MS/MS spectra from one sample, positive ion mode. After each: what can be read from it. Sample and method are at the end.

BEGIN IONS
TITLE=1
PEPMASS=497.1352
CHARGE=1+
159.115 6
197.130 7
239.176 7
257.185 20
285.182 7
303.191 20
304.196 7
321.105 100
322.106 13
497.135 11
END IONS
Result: [M+Na]+ of C24H26O10; a weak lead is Enterolactone 3''-glucuronide, O=C1OCC(Cc2cccc(OC3OC(C(=O)O)C(O)C(O)C3O)c2)C1Cc1cccc(O)c1 or something close to it. Class: Lignan glycosides. This ion alone may not settle the call. tR 8.8 min. Energy setting: 20.
Fragment ions: 497.135 = precursor; 321.105 = C18H18NaO4+ (loss of C6H8O6)

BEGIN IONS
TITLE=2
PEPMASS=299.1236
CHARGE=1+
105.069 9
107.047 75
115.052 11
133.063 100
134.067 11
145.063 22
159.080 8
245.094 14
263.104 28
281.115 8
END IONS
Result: Likely Enterolactone, O=C1OCC(Cc2cccc(O)c2)C1Cc1cccc(O)c1 (C18H18O4, [M+H]+). Class: Furanoid lignans. tR 8.8 min. Energy setting: 20.
Fragment ions: 281.115 = C18H17O3+ (loss of H2O); 263.104 = C18H15O2+ (loss of 2 H2O); 245.094 = C18H13O+ (loss of 3 H2O); 159.080 = C11H11O+ (loss of C7H8O3); 145.063 = C10H9O+ (loss of C8H10O3); 133.063 = C9H9O+ (loss of C9H10O3); 115.052 = C9H7+ (loss of C9H12O4); 107.047 = C7H7O+ (*Cc1cccc(O)c1); 105.069 = C8H9+ (loss of C10H10O4)
Candidates for C18H18O4 [M+H]+, with the chance of each: Enterolactone, O=C1OCC(Cc2cccc(O)c2)C1Cc1cccc(O)c1 (0.88); none of these (0.12)

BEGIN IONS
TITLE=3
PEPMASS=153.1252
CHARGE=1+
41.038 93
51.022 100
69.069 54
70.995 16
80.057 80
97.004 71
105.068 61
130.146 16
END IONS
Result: Best ion formula, uncertain: C10H17O+. May be an in-source fragment. tR 8.9 min. Energy setting: 20.
Fragment ions: 105.068 = C8H9+ (loss of C2H8O); 69.069 = C5H9+ (loss of C5H8O); 51.022 = C4H3+ (loss of C6H14O); 41.038 = C3H5+ (loss of C7H12O)

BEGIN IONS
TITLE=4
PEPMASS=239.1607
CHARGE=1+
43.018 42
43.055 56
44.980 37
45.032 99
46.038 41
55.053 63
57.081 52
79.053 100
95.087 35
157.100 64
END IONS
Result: Ion formula C14H23O3+; adduct and structure open. A better scan would help confirm this. tR 8.9 min. Energy setting: 20.
Fragment ions: 157.100 = C12H13+ (loss of C2H10O3); 95.087 = C7H11+ (loss of C7H12O3); 79.053 = C6H7+ (loss of C8H16O3); 55.053 = C4H7+ (loss of C10H16O3); 45.032 = C2H5O+ (loss of C12H18O2); 43.055 = C3H7+ (loss of C11H16O3); 43.018 = C2H3O+ (loss of C12H20O2)

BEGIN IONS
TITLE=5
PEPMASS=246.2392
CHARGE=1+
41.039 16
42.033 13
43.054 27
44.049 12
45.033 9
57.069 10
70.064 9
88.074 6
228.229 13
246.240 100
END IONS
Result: Ion C14H32NO2+, likely [M+H]+ of C14H31NO2; structure open. tR 9.1 min. Energy setting: 20.
Fragment ions: 246.240 = precursor; 228.229 = C14H30NO+ (loss of H2O); 88.074 = C4H10NO+ (loss of C10H22O); 70.064 = C4H8N+ (loss of C10H24O2); 57.069 = C4H9+ (loss of C10H23NO2); 45.033 = C2H5O+; 44.049 = C2H6N+; 43.054 = C3H7+; 42.033 = C2H4N+; 41.039 = C3H5+
Candidates for C14H31NO2 [M+H]+, with the chance of each: 2-[decyl(2-hydroxyethyl)amino]ethanol, CCCCCCCCCCN(CCO)CCO (0.10); none of these (0.90)

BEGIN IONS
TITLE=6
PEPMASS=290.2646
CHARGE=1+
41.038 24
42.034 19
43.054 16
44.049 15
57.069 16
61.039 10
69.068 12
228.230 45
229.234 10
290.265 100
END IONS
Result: Best ion formula, uncertain: C16H36NO3+. A better scan would help confirm this. tR 9.1 min. Energy setting: 20.
Fragment ions: 290.265 = precursor; 228.230 = C14H30NO+ (loss of C2H6O2); 69.068 = C5H9+; 57.069 = C4H9+; 44.049 = C2H6N+; 43.054 = C3H7+; 42.034 = C2H4N+; 41.038 = C3H5+

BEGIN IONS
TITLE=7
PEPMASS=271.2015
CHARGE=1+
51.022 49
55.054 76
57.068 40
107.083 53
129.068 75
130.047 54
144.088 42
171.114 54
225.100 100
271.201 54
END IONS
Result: Ion formula C19H27O+; adduct and structure open. A better scan would help confirm this. tR 9.3 min. Energy setting: 20.

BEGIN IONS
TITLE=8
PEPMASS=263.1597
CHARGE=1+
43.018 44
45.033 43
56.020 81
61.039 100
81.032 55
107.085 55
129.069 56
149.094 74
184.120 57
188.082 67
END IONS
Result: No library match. No confident formula. Fragments with one fitting formula: 45.033 C2H5O+, 43.018 C2H3O+. tR 9.4 min. Energy setting: 20.

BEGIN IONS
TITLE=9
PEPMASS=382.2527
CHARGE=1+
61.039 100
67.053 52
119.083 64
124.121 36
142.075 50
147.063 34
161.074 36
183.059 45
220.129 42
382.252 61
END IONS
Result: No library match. No confident formula. tR 9.5 min. Energy setting: 20.

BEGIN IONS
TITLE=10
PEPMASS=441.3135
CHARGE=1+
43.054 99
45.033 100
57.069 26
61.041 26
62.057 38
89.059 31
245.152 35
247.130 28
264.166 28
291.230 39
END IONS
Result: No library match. No confident formula. Fragments with one fitting formula: 89.059 C4H9O2+, 57.069 C4H9+, 45.033 C2H5O+, 43.054 C3H7+. Possible markers: 89.059 (polyethylene glycol unit). tR 9.5 min. Energy setting: 20.

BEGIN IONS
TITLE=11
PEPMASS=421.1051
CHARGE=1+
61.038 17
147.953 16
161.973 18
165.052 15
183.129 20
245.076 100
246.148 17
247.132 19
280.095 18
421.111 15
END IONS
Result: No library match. No confident formula. Precursor loses C6H8O6 to 245.076. tR 9.5 min. Energy setting: 20.

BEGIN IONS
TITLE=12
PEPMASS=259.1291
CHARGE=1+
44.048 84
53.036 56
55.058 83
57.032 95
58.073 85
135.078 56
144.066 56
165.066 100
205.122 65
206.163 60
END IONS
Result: Best ion formula, uncertain: C14H20NaO3+. This ion alone may not settle the call. tR 9.5 min. Energy setting: 20.

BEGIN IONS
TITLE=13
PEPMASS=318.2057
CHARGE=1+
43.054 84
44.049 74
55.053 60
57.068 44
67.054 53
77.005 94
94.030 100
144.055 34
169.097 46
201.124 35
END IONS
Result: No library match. Ranked ion formulas (unconfirmed): C16H32NO3S+, score 0.20. Fragments with one fitting formula: 55.053 C4H7+, 44.049 C2H6N+, 43.054 C3H7+. tR 9.6 min. Energy setting: 20.

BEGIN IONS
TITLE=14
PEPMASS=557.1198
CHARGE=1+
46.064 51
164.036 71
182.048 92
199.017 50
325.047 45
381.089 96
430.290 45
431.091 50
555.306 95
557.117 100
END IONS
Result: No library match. No confident formula. Precursor loses C6H8O6 to 381.089. Fragments with one fitting formula: 46.064 C2H8N+. tR 9.7 min. Energy setting: 20.

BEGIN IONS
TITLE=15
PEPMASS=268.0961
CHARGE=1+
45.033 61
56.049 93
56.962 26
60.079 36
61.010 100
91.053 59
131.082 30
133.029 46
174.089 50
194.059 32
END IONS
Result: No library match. No confident formula. Fragments with one fitting formula: 60.079 C3H10N+, 56.049 C3H6N+, 45.033 C2H5O+. tR 9.7 min. Energy setting: 20.

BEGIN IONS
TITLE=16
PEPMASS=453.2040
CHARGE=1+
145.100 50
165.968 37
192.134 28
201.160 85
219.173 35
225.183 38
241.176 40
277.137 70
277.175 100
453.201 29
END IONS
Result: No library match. No confident formula. Precursor loses C6H8O6 to 277.175. tR 9.7 min. Energy setting: 20.

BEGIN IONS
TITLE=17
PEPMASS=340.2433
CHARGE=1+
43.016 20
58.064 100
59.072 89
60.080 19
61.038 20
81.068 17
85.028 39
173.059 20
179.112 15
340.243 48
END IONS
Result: Best ion formula, uncertain: C19H34NO4+. A better scan would help confirm this. tR 9.7 min. Energy setting: 20.
Fragment ions: 340.243 = precursor; 173.059 = C11H9O2+ (loss of C8H25NO2); 85.028 = C4H5O2+; 81.068 = C6H9+; 60.080 = C3H10N+; 58.064 = C3H8N+; 43.016 = C2H3O+

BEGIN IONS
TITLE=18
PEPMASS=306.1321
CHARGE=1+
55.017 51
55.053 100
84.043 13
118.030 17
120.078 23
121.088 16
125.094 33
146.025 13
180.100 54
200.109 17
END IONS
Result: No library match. Ranked ion formulas (unconfirmed): C13H24NO5S+, score 0.14. Fragments with one fitting formula: 55.053 C4H7+, 55.017 C3H3O+. tR 9.8 min. Energy setting: 20.

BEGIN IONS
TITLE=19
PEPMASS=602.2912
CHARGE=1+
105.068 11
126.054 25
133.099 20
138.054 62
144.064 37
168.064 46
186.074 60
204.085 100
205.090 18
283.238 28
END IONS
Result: Best ion formula, uncertain: C29H48NO10S+. tR 9.8 min. Energy setting: 20.
Fragment ions: 283.238 = C21H31+; 186.074 = C8H12NO4+; 168.064 = C8H10NO3+; 144.064 = C6H10NO3+; 138.054 = C7H8NO2+; 133.099 = C10H13+; 126.054 = C6H8NO2+; 105.068 = C8H9+

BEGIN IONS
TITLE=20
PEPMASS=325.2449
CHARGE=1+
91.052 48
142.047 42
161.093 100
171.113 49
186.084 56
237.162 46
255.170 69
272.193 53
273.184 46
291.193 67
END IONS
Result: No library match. Ranked ion formulas (unconfirmed): C18H33N2O3+, score 0.19. tR 9.8 min. Energy setting: 20.

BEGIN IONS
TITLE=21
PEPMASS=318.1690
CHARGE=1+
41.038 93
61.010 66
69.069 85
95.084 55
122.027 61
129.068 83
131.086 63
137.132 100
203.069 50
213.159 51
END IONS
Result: Best ion formula, uncertain: C18H24NO4+. A better scan would help confirm this. tR 9.8 min. Energy setting: 20.
Fragment ions: 203.069 = C12H11O3+ (loss of C6H13NO); 137.132 = C10H17+ (loss of C8H7NO4); 131.086 = C10H11+ (loss of C8H13NO4); 129.068 = C10H9+ (loss of C8H15NO4); 95.084 = C7H11+; 69.069 = C5H9+; 41.038 = C3H5+

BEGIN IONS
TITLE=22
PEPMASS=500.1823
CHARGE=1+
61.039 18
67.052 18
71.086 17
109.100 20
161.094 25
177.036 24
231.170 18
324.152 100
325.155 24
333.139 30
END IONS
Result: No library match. No confident formula. Precursor loses C6H8O6 to 324.152. Fragments with one fitting formula: 71.086 C5H11+. tR 9.9 min. Energy setting: 20.

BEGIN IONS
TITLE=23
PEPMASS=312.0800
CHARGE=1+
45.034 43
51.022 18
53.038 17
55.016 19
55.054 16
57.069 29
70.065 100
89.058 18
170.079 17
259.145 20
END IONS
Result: Ion C15H15NNaO5+, likely [M+Na]+ of C15H15NO5; structure open. Class: Carboxylic acids and derivatives. This ion alone may not settle the call. tR 9.9 min. Energy setting: 20.
Fragment ions: 89.058 = C4H9O2+; 70.065 = C4H8N+; 57.069 = C4H9+; 55.054 = C4H7+; 55.016 = CH4NaO+; 53.038 = C4H5+; 51.022 = C4H3+; 45.034 = C2H5O+

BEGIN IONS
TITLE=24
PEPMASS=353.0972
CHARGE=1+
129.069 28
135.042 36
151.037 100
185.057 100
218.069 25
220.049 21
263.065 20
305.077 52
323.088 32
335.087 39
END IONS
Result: Best ion formula, uncertain: C20H17O6+. A better scan would help confirm this. tR 9.9 min. Energy setting: 20.
Fragment ions: 335.087 = C20H15O5+ (loss of H2O); 323.088 = C19H15O5+ (loss of CH2O); 305.077 = C19H13O4+ (loss of CH4O2); 185.057 = C12H9O2+ (loss of C8H8O4); 151.037 = C8H7O3+; 135.042 = C8H7O2+; 129.069 = C10H9+

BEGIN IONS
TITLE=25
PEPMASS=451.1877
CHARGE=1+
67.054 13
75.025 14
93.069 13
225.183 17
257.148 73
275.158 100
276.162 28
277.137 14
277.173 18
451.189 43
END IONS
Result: Best ion formula, uncertain: C21H32NaO9+. A better scan would help confirm this. tR 9.9 min. Energy setting: 20.
Fragment ions: 451.189 = precursor; 277.173 = C15H26NaO3+ (loss of C6H6O6); 277.137 = C14H22NaO4+ (loss of C7H10O5); 275.158 = C15H24NaO3+ (loss of C6H8O6); 257.148 = C15H22NaO2+ (loss of C6H10O7); 67.054 = C5H7+

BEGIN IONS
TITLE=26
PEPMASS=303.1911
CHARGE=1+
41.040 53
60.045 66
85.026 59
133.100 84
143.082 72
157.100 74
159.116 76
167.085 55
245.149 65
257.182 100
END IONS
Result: Best ion formula, uncertain: C19H27O3+. tR 9.9 min. Energy setting: 20.
Fragment ions: 159.116 = C12H15+ (loss of C7H12O3); 157.100 = C12H13+ (loss of C7H14O3); 133.100 = C10H13+ (loss of C9H14O3); 85.026 = C4H5O2+; 41.040 = C3H5+
Candidates for C19H26O3 [M+H]+, with the chance of each: 19-hydroxyandrost-4-ene-3,17-dione, CC12CCC3C(CCC4=CC(=O)CCC43CO)C1CCC2=O (0.24); none of these (0.76)

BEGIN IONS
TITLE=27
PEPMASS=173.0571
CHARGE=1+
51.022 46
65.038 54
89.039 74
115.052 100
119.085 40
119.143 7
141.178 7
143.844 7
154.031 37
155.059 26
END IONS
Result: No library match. Ranked ion formulas (unconfirmed): C11H9O2+, score 0.71. Under C11H9O2+: fragments: 115.052 C9H7+, 89.039 C7H5+, 65.038 C5H5+, 51.022 C4H3+. tR 10.0 min. Energy setting: 20.

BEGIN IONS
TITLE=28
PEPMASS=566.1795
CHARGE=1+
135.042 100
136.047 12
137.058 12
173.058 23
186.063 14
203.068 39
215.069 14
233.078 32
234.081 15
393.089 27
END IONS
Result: Best ion formula, uncertain: C26H32NO13+. This ion alone may not settle the call. tR 10.0 min. Energy setting: 20.
Fragment ions: 233.078 = C13H13O4+; 215.069 = C13H11O3+; 203.068 = C12H11O3+; 173.058 = C11H9O2+; 137.058 = C8H9O2+; 135.042 = C8H7O2+

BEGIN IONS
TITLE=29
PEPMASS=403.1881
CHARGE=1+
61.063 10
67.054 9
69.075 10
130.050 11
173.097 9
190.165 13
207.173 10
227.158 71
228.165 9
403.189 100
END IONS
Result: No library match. No confident formula. Precursor loses C6H8O6 to 227.158. Fragments with one fitting formula: 61.063 C3H9O+. tR 10.0 min. Energy setting: 20.

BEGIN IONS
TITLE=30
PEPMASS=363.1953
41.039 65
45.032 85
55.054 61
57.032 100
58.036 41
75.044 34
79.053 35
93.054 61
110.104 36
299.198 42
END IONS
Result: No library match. No confident formula. Fragments with one fitting formula: 93.054 C3H9O3+, 75.044 C3H7O2+, 57.032 C3H5O+, 55.054 C4H7+, 45.032 C2H5O+, 41.039 C3H5+. tR 10.1 min. Energy setting: 20.

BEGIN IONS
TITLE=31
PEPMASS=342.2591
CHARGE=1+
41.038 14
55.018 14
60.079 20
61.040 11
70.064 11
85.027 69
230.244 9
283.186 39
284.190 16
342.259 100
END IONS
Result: Ion formula C19H36NO4+; adduct and structure open. A better scan would help confirm this. tR 10.1 min. Energy setting: 20.
Fragment ions: 342.259 = precursor; 283.186 = C16H27O4+ (loss of C3H9N); 85.027 = C4H5O2+; 70.064 = C4H8N+; 60.079 = C3H10N+; 55.018 = C3H3O+; 41.038 = C3H5+

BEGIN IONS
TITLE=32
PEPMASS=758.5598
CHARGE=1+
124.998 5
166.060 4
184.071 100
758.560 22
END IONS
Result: A weak lead: PC 34:2, C42H80NO8P, [M+H]+. tR 10.2 min. Energy setting: 20.
Fragment ions: 758.560 = precursor; 184.071 = C5H15NO4P+; 166.060 = C5H13NO3P+; 124.998 = C2H6O4P+

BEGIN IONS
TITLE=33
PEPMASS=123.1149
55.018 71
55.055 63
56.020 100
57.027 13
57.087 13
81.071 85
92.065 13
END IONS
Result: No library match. No confident formula. tR 10.3 min. Energy setting: 20.

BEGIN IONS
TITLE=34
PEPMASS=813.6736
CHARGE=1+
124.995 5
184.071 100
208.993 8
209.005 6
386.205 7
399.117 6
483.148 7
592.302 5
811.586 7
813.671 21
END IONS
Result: Probably SM 42:2;O2, C47H93N2O6P, as [M+H]+. tR 10.3 min. Energy setting: 20.
Fragment ions: 813.671 = precursor; 208.993 = C4H6N2O6P+; 184.071 = C5H15NO4P+

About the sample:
Sample origin: Homo sapiens
Mass spectrometer: Bruker TIMS tof MS
Study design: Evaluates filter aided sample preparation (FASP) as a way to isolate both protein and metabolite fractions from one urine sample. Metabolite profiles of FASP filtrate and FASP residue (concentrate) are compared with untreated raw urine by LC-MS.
This injection: extract: FASP filtrate; material: urine; factor: Metabolite peak Area; sample source: Urine; chromatography: Reversed phase; Bruker Intensity Solo 1.8 C18-2 (2.1 × 100 mm 1.8 μm 90 Å)
Project: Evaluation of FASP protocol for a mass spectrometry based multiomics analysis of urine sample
